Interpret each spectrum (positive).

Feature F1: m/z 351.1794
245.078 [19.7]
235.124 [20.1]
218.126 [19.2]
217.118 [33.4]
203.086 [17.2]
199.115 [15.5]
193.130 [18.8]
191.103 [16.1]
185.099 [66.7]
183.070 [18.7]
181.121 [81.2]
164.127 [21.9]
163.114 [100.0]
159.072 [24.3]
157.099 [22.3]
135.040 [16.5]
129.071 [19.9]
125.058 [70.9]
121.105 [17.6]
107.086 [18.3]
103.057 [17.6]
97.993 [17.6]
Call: Best ion formula, uncertain: C19H27O6+. Another ion of the same compound would help confirm this. Much of the strong signal is not assigned to this ion. RT = 4.2 min

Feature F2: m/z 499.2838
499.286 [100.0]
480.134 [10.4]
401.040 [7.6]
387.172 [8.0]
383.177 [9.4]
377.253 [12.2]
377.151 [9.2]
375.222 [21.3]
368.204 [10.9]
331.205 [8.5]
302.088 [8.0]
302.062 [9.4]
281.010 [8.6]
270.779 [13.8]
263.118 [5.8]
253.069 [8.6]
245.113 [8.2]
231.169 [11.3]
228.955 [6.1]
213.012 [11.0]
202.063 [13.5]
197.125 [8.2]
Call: Best ion formula, uncertain: C24H44NaO9+. Another ion of the same compound would help confirm this. RT = 4.5 min

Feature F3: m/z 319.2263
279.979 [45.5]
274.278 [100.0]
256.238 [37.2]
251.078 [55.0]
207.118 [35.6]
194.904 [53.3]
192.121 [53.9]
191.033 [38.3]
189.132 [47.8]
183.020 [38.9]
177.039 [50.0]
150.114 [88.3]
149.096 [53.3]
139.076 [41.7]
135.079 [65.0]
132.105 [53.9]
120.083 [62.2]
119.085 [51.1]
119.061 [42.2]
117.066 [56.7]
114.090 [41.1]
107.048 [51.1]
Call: Ion C20H31O3+, likely [M+H]+ of C20H30O3; structure open. Much of the strong signal is not assigned to this ion. RT = 4.8 min

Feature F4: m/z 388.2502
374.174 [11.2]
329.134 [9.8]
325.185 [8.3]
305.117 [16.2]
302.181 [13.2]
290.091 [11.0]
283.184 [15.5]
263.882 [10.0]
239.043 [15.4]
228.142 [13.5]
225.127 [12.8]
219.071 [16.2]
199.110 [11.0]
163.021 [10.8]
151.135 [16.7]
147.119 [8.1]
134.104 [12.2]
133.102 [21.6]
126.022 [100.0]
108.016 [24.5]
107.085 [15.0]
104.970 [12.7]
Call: Tentatively the lipid FA 18:2 amide of taurine (C20H37NO4S, [M+H]+). RT = 5.0 min.
Fragment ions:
  325.185 C18H29O3S+
  302.181 C15H28NO3S+
  228.142 C12H22NOS+
  163.021 C9H7OS+
  147.119 C8H19S+
  133.102 C10H13+
  126.022 C2H8NO3S+
  107.085 C8H11+

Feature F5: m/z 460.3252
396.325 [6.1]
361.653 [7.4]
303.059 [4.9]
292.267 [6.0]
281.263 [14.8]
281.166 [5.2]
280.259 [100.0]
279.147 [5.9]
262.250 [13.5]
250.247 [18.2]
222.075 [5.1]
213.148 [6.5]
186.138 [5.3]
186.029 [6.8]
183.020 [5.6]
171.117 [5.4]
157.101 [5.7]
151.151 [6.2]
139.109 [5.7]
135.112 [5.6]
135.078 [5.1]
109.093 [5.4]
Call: Best ion formula, uncertain: C24H46NO7+. This scan alone may not settle the call. RT = 5.1 min

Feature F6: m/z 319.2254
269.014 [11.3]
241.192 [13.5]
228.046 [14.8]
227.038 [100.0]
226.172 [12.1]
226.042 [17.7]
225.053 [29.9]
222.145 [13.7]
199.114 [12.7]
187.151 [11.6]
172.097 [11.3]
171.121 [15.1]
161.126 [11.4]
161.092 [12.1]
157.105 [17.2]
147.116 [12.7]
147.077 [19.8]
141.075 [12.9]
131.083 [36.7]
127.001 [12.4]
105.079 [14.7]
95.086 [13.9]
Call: Best ion formula, uncertain: C20H31O3+. The call may need more than this one scan. Much of the strong signal is not assigned to this ion. RT = 5.7 min

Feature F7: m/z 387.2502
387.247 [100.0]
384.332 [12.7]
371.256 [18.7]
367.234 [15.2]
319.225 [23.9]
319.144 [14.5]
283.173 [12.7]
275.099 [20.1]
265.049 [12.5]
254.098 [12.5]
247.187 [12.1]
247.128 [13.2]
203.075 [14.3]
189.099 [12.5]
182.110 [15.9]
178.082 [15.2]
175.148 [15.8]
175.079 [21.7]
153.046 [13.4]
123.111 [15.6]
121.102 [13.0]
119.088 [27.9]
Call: Best ion formula, uncertain: C22H36NaO4+. This scan alone may not settle the call. RT = 5.8 min

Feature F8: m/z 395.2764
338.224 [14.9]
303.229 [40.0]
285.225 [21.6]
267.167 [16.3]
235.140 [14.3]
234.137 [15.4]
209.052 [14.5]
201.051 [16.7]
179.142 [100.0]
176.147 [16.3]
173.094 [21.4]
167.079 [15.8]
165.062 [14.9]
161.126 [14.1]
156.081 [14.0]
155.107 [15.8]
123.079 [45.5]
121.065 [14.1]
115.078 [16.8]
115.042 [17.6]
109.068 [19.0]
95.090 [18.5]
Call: Low-mass fragments fit 156.081 C11H10N+. RT = 5.8 min

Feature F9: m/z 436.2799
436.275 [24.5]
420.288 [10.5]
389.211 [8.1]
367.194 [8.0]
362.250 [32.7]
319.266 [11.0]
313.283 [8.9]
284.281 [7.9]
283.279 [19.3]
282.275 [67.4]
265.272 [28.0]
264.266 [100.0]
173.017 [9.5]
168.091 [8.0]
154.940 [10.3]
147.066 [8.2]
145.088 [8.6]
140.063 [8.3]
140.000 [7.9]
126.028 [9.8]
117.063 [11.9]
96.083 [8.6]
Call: Best ion formula, uncertain: C21H43NO6P+. RT = 5.8 min

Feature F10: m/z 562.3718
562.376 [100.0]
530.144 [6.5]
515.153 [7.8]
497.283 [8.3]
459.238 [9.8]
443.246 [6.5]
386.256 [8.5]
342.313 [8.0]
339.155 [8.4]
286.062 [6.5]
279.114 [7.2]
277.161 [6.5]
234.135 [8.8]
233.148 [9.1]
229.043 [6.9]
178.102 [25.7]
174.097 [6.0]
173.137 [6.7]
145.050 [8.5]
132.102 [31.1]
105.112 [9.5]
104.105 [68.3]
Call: Composition C32H52NO7+; not identified further. This scan alone may not settle the call. RT = 6.0 min

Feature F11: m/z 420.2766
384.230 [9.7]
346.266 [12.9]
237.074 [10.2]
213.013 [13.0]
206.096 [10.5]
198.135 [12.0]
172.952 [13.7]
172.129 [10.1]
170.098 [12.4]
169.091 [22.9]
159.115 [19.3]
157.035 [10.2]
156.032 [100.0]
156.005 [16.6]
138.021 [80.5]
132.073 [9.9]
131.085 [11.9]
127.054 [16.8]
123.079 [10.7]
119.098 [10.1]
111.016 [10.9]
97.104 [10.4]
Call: Best ion formula, uncertain: C21H42NO5S+. RT = 6.1 min.
Fragment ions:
  170.098 C12H12N+
  156.032 C3H10NO4S+
  138.021 C3H8NO3S+
  131.085 C10H11+
  127.054 C10H7+

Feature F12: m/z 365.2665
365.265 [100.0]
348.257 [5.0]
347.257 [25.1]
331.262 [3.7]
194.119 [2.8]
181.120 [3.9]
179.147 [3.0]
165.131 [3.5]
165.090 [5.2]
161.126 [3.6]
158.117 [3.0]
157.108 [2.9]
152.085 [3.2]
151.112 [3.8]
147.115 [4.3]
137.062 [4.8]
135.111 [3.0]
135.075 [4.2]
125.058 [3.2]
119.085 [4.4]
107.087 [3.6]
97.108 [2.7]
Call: Losses from the precursor: H2O to 347.257. Low-mass fragments fit 119.085 C9H11+, 107.087 C8H11+. RT = 6.2 min

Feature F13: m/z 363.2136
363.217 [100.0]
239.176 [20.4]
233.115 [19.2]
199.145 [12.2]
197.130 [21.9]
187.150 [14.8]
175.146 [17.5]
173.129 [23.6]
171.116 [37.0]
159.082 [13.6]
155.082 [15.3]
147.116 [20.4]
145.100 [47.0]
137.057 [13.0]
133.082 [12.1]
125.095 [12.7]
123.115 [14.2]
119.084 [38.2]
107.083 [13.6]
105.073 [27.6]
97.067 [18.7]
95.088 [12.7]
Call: Best ion formula, uncertain: C21H31O5+. This scan alone may not settle the call. Much of the strong signal is not assigned to this ion. RT = 6.5 min

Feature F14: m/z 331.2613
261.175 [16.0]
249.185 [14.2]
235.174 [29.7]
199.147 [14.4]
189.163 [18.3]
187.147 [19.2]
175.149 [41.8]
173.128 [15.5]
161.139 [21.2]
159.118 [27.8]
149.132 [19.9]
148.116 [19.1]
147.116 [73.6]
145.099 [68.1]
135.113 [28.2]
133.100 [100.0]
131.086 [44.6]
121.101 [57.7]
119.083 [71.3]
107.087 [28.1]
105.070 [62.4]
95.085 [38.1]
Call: Low-mass fragments fit 159.118 C12H15+, 149.132 C11H17+, 131.086 C10H11+, 105.070 C8H9+, 95.085 C7H11+. RT = 6.5 min

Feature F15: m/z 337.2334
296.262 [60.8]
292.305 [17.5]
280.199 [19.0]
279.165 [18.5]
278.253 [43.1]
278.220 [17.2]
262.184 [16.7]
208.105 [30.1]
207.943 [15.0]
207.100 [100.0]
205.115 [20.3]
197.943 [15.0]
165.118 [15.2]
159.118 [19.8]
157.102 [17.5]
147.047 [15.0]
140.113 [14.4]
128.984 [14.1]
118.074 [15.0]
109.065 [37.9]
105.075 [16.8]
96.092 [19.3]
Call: Low-mass fragments fit 159.118 C12H15+. RT = 6.5 min

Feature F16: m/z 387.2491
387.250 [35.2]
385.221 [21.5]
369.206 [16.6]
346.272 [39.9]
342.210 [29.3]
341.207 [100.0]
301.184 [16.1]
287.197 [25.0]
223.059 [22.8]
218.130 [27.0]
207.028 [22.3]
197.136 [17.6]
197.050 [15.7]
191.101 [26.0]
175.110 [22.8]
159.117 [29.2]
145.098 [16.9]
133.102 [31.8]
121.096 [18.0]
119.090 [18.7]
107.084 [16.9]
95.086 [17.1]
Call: Best ion formula, uncertain: C22H36NaO4+. Much of the strong signal is not assigned to this ion. RT = 6.6 min

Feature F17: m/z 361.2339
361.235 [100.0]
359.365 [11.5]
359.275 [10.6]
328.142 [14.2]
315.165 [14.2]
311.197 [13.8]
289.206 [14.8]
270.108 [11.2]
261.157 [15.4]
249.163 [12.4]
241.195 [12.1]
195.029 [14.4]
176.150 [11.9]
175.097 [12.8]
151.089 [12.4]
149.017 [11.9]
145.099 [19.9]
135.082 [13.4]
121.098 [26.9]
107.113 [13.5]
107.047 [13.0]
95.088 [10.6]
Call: Best ion formula, uncertain: C22H33O4+. This scan alone may not settle the call. Much of the strong signal is not assigned to this ion. RT = 6.8 min

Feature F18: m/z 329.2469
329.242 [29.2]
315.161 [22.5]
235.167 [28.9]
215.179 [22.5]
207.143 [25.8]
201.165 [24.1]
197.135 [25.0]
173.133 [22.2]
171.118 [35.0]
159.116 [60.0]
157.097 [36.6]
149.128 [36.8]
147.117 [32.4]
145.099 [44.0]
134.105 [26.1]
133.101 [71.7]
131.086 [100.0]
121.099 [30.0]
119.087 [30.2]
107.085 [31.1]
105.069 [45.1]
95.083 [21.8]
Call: Composition C22H33O2+; not identified further. RT = 6.8 min

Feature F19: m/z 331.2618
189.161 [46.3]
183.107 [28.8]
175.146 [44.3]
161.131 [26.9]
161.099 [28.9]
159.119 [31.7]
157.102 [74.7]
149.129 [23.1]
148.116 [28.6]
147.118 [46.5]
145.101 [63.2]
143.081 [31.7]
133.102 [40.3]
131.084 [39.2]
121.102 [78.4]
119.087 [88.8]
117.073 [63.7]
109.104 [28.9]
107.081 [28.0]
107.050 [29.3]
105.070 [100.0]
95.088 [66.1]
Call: Composition C22H35O2+; not identified further. Much of the strong signal is not assigned to this ion. RT = 7.0 min

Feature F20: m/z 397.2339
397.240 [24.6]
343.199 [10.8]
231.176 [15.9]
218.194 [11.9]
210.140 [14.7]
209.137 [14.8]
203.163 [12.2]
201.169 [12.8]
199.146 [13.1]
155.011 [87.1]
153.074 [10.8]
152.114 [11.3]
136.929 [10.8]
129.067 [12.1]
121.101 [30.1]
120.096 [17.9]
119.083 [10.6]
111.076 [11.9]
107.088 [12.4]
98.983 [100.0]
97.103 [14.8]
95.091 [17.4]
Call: Best ion formula, uncertain: C18H38O7P+. RT = 7.0 min.
Fragment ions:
  397.240 precursor
  231.176 C16H23O+
  203.163 C11H23O3+
  155.011 C3H8O5P+
  121.101 C9H13+
  98.983 H4O4P+

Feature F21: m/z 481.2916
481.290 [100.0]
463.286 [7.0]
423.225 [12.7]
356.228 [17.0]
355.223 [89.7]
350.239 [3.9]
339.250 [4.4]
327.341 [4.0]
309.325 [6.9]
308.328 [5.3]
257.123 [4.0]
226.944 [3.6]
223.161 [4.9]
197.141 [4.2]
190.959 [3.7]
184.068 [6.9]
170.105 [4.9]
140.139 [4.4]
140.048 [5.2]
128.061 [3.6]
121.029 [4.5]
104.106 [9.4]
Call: Low-mass fragments fit 104.106 C5H14NO+. Formula candidates: C25H41N2O7+, score 0.08. RT = 7.0 min

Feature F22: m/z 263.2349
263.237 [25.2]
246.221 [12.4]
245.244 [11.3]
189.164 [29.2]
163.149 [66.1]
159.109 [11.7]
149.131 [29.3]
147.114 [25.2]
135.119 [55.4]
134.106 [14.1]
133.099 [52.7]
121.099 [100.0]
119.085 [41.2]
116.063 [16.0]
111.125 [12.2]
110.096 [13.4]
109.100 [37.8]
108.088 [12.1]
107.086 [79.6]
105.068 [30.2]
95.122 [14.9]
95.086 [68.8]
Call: Best ion formula, uncertain: C18H31O+. Much of the strong signal is not assigned to this ion. RT = 7.0 min

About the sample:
Species: Oculina patagonica
Instrument: maXis
Treatment: coral with the two vibrios in the same membrane
Setting: 28 °C
Method: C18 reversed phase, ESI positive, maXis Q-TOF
Material: coral tissue
Dataset: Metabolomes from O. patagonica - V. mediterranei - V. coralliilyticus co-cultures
Tags: Coral, vibrio, Coral bleaching
MassIVE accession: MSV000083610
